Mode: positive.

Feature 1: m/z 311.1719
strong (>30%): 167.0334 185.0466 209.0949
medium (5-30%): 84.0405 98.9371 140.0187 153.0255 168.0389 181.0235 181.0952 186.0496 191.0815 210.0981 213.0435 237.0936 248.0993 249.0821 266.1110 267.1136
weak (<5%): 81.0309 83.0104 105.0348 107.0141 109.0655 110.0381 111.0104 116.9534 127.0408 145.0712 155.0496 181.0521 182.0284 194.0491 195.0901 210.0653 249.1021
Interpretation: Formula candidates: C14H23N4O4+ (40% of fragment height). RT 259 s.

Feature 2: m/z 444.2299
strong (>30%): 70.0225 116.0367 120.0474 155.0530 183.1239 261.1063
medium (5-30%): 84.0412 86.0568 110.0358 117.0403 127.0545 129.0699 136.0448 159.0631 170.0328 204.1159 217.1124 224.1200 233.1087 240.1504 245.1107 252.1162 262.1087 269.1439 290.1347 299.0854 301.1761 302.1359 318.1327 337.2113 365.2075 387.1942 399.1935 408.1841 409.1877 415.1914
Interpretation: By mass alone: 127.0545 C10H7+. RT 199 s.

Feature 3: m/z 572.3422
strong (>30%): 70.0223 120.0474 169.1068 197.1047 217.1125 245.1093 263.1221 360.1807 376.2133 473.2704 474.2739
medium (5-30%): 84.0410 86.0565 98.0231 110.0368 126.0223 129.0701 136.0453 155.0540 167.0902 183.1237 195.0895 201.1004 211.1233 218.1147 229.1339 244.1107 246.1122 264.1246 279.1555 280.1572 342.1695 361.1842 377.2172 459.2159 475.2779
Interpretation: By mass alone: 98.0231 C4H4NO2+. RT 196 s.

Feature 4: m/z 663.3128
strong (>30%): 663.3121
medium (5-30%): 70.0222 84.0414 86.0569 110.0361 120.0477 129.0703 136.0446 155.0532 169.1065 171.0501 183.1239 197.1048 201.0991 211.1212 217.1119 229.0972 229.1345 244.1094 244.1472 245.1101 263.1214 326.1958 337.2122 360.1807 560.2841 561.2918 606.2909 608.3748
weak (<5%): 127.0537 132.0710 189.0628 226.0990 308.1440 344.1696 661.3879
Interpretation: By mass alone: 127.0537 C10H7+. RT 194 s.

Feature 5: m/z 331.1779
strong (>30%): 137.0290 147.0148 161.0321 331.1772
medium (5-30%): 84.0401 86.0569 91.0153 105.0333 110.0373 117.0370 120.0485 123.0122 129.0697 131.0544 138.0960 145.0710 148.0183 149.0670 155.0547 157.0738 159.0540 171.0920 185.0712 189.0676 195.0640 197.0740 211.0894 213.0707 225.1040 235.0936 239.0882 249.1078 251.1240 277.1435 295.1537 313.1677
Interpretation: Neutral losses: H2O to 313.1677. By mass alone: 171.0920 C11H11N2+. RT 210 s.

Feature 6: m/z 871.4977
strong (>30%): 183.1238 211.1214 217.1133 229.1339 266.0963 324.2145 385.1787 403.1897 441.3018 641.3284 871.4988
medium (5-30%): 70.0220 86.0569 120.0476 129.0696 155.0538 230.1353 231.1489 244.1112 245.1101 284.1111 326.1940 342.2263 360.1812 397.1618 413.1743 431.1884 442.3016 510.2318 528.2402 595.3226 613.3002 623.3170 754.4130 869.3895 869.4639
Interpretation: No annotation. RT 211 s.

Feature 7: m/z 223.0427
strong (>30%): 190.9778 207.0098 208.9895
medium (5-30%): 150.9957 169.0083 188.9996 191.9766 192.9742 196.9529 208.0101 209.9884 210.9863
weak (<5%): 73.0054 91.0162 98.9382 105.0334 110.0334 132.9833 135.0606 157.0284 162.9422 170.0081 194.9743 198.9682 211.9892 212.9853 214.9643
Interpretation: Likely inorganic or metal-containing ion. A better scan would help confirm this. Estimated probability 0.72. RT 241 s.

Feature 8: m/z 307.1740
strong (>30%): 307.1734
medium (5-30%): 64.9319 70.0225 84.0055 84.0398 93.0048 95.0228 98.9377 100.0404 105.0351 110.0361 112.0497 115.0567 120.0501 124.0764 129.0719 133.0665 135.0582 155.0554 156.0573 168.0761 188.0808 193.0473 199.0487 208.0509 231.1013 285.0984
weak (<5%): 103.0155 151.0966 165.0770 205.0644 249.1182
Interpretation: By mass alone: 168.0761 C7H10N3O2+, 124.0764 C7H10NO+, 112.0497 C4H6N3O+. RT 243 s.

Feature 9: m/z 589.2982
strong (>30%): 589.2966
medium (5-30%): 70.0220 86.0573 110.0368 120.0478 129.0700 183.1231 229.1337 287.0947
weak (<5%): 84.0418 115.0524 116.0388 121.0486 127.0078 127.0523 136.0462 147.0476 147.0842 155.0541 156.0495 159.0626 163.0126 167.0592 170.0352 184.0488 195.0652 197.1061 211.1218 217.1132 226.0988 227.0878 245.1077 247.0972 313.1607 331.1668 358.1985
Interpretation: No annotation. RT 218 s.

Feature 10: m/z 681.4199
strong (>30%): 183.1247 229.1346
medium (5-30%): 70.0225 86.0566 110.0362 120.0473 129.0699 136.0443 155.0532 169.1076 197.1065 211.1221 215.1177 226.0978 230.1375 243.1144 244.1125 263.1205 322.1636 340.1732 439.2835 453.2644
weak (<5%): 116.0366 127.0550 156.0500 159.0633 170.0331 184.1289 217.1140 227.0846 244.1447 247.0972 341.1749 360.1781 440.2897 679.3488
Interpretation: By mass alone: 169.1076 C7H13N4O+. RT 205 s.

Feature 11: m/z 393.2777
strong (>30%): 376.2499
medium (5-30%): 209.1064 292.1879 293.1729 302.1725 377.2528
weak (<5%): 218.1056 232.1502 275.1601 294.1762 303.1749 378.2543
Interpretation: Formula candidates: C22H37N2O4+ (35% of fragment height). Neutral losses: NH3 to 376.2499. RT 265 s.

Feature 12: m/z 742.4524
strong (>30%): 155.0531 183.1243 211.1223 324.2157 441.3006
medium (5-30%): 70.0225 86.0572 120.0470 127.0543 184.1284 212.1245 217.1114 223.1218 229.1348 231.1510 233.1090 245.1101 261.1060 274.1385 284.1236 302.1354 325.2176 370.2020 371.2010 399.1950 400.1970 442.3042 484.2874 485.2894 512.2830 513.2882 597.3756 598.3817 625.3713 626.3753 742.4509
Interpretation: By mass alone: 127.0543 C10H7+. RT 210 s.

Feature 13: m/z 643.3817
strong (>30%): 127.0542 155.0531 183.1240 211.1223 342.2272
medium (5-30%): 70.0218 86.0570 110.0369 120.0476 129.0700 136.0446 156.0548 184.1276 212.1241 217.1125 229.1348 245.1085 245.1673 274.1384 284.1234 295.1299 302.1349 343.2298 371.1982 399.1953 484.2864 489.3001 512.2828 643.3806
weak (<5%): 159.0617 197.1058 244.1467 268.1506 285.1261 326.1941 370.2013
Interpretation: By mass alone: 127.0542 C10H7+. RT 206 s.

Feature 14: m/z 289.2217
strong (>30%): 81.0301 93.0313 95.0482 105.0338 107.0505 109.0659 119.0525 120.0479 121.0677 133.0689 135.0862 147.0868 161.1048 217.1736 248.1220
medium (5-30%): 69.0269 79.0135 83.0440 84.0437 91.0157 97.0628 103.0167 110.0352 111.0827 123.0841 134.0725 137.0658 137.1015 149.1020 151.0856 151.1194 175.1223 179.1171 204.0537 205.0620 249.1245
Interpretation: By mass alone: 84.0437 C4H6NO+. RT 233 s.

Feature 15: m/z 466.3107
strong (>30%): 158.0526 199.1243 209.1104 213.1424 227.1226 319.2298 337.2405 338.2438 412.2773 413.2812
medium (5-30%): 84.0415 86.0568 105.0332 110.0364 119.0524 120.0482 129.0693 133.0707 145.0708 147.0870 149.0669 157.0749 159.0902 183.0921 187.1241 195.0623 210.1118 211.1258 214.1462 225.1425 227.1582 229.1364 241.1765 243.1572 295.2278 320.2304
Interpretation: Neutral losses: 3 H2O to 412.2773. RT 231 s.

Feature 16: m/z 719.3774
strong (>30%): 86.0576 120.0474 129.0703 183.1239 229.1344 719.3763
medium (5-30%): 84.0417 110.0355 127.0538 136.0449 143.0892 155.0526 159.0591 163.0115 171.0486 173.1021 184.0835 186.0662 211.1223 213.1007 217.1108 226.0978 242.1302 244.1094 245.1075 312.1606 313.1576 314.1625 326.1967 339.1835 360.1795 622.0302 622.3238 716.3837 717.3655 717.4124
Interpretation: By mass alone: 127.0538 C10H7+. RT 223 s.

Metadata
Species: Paenibacillus
Acquired on: impact HD
This injection: material: bacterial culture extract; time: 96 h; medium: Nutrient Broth; treatment: coffee extract
Data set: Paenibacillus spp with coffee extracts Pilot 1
